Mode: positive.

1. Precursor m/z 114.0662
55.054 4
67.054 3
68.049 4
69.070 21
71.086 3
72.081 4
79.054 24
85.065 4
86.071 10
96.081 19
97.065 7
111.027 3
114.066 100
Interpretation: Composition C4H8N3O+; not identified further. This scan alone may not settle the call. RT = 311 s

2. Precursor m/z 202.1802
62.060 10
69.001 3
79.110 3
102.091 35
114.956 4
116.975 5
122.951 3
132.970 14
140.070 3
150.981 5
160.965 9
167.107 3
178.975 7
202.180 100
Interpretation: Tentatively 4-Hydroxy-1-(2-hydroxyethyl)-2,2,6,6-tetramethylpiperidine, CC1(C)CC(O)CC(C)(C)N1CCO (C11H23NO2, [M+H]+). RT = 315 s.
Ranked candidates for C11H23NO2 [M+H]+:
- 4-Hydroxy-1-(2-hydroxyethyl)-2,2,6,6-tetramethylpiperidine, CC1(C)CC(O)CC(C)(C)N1CCO: 0.58
- 1-hydroxy-2,2,6-trimethyl-6-propylpiperidin-4-ol, CCCC1(C)CC(O)CC(C)(C)N1O: 0.07
- 1-(2-hydroxyethyl)-2,2,5,5-tetramethylpiperidin-4-ol, CC1(C)CN(CCO)C(C)(C)CC1O: 0.06
- 2,2-diethyl-1-hydroxy-6,6-dimethylpiperidin-4-ol, CCC1(CC)CC(O)CC(C)(C)N1O: 0.03
- something else: 0.26
Peak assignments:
- 202.180: C11H24NO2+ (precursor)
- 102.091: C5H12NO+
- 62.060: C2H8NO+

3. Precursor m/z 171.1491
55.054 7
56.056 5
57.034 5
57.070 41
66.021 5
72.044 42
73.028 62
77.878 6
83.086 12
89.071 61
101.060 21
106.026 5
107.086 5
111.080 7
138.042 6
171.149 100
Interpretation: Likely formula C9H18N2O ([M+H]+, ion C9H19N2O+). RT = 316 s.
Ranked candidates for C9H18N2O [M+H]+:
- 3-Cyclohexyl-1,1-dimethylurea, CN(C)C(=O)NC1CCCCC1: 0.14
- something else: 0.86
Peak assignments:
- 171.149: C9H19N2O+ (precursor)
- 111.080: C7H11O+ (C2H8N2 lost)
- 107.086: C8H11+ (CH8N2O lost)
- 89.071: C3H9N2O+ (C6H10 lost)
- 83.086: C6H11+ (C3H8N2O lost)
- 72.044: C3H6NO+ (C6H13N lost)
- 57.070: C4H9+
- 57.034: C3H5O+
- 55.054: C4H7+

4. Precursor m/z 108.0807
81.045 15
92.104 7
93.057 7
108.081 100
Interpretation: Likely formula C7H9N ([M+H]+, ion C7H10N+). RT = 317 s

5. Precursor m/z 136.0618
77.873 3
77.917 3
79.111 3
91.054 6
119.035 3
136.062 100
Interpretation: Composition C5H6N5+; not identified further. RT = 318 s

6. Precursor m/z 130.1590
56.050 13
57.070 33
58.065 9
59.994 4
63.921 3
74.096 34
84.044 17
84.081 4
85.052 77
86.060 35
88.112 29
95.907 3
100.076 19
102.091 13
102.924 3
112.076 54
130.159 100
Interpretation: Composition C8H20N+; not identified further. RT = 319 s

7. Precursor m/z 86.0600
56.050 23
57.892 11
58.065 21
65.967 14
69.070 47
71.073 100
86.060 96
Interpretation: Likely formula C4H7NO ([M+H]+, ion C4H8NO+). RT = 319 s

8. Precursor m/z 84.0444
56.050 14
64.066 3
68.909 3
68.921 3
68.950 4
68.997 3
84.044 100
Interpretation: Likely formula C4H5NO ([M+H]+, ion C4H6NO+). RT = 320 s

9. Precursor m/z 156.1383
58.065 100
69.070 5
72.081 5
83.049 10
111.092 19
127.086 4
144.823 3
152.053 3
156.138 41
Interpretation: Tentatively Triacetonamine, CC1(C)CC(=O)CC(C)(C)N1 or a related isomer (C9H17NO, [M+H]+). Class: Piperidines. RT = 321 s.
Ranked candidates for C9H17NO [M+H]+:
- Triacetonamine, CC1(C)CC(=O)CC(C)(C)N1: 0.42
- something else: 0.58
Peak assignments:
- 156.138: C9H18NO+ (precursor)
- 83.049: C5H7O+ (C4H11N lost)
- 72.081: C4H10N+ (C5H8O lost)
- 69.070: C5H9+ (C4H9NO lost)
- 58.065: C3H8N+ (C6H10O lost)

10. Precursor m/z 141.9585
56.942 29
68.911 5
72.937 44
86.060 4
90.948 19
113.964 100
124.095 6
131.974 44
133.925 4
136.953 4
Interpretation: Reads as inorganic or metal-containing ion. RT = 324 s

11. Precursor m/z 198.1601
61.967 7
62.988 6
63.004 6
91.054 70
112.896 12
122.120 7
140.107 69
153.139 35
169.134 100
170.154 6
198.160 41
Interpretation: Mass differences fit CH3NO to 153.139. Formula candidates: C10H20N3O+ (72% of fragment height). Under C10H20N3O+: fragment formulas: 169.134 C9H17N2O+, 153.139 C9H17N2+, 140.107 C8H14NO+, 91.054 C7H7+. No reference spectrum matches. RT = 325 s

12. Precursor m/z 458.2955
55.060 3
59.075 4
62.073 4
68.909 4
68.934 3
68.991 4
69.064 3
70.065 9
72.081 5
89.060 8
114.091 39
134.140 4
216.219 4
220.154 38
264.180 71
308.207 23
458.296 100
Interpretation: Likely formula C20H43NO10 ([M+H]+, ion C20H44NO10+). RT = 325 s.
Ranked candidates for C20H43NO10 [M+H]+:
- OCCOCCOCCOCCNCCOCCOCCOCCOCCOCCO: 0.26
- OCCOCCOCCOCCN(CCOCCOCCO)CCOCCOCCO (in silico): 0.03
- OCCOCCOCCOCCN(CCOCCO)CCOCCOCCOCCO (in silico): 0.03
- something else: 0.68
Peak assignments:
- 458.296: C20H44NO10+ (precursor)
- 308.207: C14H30NO6+
- 264.180: C12H26NO5+
- 220.154: C10H22NO4+
- 114.091: C6H12NO+
- 89.060: C4H9O2+
- 72.081: C4H10N+
- 70.065: C4H8N+

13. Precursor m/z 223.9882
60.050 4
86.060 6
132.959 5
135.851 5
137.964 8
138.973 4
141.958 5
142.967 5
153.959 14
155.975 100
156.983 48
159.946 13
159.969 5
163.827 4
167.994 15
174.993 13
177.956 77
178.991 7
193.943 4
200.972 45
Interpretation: Reads as inorganic or metal-containing ion. RT = 326 s

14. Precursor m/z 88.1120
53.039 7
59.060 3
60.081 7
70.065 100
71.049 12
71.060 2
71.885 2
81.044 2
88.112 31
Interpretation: Composition C5H14N+; not identified further. Some main peaks are unassigned, so the spectrum may be mixed. RT = 326 s

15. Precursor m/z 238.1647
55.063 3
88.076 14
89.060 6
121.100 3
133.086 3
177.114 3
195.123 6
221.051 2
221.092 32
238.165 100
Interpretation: Ion formula probably C10H24NO5+. The call may need more than this one scan. RT = 326 s

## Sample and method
Source: Komagataella phaffii
Instrument: Q Exactive HF
Method: HILIC BEH Amide, positive mode, Q Exactive HF, ddMS2
Study: Komagataella phaffii metabolites BEH Amide 10mM HCOONH4 17min
Tags: yeast, HILIC, metabolites
